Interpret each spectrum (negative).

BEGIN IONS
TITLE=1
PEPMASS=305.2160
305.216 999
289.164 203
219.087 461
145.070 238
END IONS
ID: Ion formula probably C16H33O3S-. Retention time: 5.2 min.

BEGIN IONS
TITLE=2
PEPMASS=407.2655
407.265 135 C20H39O8- (precursor)
391.263 187
390.255 357
389.255 999 C20H37O7- (H2O lost)
244.874 179
END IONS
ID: Ion formula probably C20H39O8-. This scan alone may not settle the call. (p = 0.80). Retention time: 5.3 min.

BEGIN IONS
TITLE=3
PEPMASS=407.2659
407.264 341 C20H39O8- (precursor)
391.250 100
390.257 287
389.253 999 C20H37O7- (H2O lost)
END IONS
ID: Ion formula probably C20H39O8-. This scan alone may not settle the call. (p = 0.80). Retention time: 5.4 min.

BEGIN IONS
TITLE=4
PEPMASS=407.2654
407.264 416 C20H39O8- (precursor)
391.262 80
390.258 249
389.256 999 C20H37O7- (H2O lost)
152.970 97
152.963 102
END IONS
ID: Ion formula probably C20H39O8-. This scan alone may not settle the call. (p = 0.80). Retention time: 5.4 min.

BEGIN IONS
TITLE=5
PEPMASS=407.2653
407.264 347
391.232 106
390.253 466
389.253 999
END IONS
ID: Ion formula probably C20H39O8-. This scan alone may not settle the call. Retention time: 5.4 min.

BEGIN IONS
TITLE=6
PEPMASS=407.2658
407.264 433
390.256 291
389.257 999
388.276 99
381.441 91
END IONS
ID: Ion formula probably C20H39O8-. This scan alone may not settle the call. Retention time: 5.5 min.

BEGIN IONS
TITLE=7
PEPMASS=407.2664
407.264 331 C20H39O8- (precursor)
390.256 192
389.256 999 C20H37O7- (H2O lost)
389.087 57
END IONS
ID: Ion formula probably C20H39O8-. This scan alone may not settle the call. (p = 0.80). Retention time: 5.5 min.

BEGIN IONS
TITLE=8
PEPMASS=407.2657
407.267 269 C20H39O8- (precursor)
391.255 78
390.254 219
389.254 999 C20H37O7- (H2O lost)
322.211 60
188.938 54
END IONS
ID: Ion formula probably C20H39O8-. This scan alone may not settle the call. (p = 0.80). Retention time: 5.5 min.

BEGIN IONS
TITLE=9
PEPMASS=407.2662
407.265 367 C20H39O8- (precursor)
391.260 69
390.255 181
389.254 999 C20H37O7- (H2O lost)
327.179 70
END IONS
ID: Ion formula probably C20H39O8-. This scan alone may not settle the call. (p = 0.80). Retention time: 5.5 min.

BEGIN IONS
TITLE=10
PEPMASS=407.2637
407.264 279 C20H39O8- (precursor)
391.256 74
390.254 147
389.256 999 C20H37O7- (H2O lost)
152.967 73 C2HO8-
END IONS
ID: Ion formula probably C20H39O8-. This scan alone may not settle the call. (p = 0.79). Retention time: 5.5 min.

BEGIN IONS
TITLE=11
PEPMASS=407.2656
407.265 415 C20H39O8- (precursor)
391.258 76
390.258 291
389.254 999 C20H37O7- (H2O lost)
END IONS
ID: Ion formula probably C20H39O8-. This scan alone may not settle the call. (p = 0.80). Retention time: 5.6 min.

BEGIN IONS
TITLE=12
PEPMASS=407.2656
407.266 538 C20H39O8- (precursor)
391.266 79
390.258 274
389.254 999 C20H37O7- (H2O lost)
327.276 65
318.889 51
152.968 57 C2HO8-
END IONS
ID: Ion formula probably C20H39O8-. This scan alone may not settle the call. (p = 0.80). Retention time: 5.6 min.

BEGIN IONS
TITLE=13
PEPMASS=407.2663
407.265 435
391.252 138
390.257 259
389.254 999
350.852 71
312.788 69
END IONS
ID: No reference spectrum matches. Formula candidates: C20H39O8- (42% of fragment height). The first would be C20H40O8 as [M-H]-. Retention time: 5.6 min.

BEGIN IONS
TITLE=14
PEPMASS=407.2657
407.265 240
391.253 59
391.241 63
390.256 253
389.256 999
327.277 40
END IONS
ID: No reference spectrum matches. Formula candidates: C20H39O8- (45% of fragment height); C21H35N4O4- (55% of fragment height). The first would be C20H40O8 as [M-H]-. Neutral losses: H2O to 389.256. Retention time: 5.6 min.

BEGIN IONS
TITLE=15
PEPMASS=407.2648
407.265 425 C20H39O8- (precursor)
390.255 273
389.254 999 C20H37O7- (H2O lost)
152.970 113
END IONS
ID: Ion formula probably C20H39O8-. This scan alone may not settle the call. (p = 0.79). Retention time: 5.7 min.

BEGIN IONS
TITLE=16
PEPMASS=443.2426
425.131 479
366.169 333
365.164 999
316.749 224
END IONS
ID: Ion formula probably C20H40ClO8-. This ion alone may not settle the call. Much of the strong signal is not assigned to this ion. Retention time: 5.8 min.

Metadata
Acquired on: Bruker timsTOF
Sample metadata: run type: blank; fractiontype: no; sample source: Wash; season: no
Title: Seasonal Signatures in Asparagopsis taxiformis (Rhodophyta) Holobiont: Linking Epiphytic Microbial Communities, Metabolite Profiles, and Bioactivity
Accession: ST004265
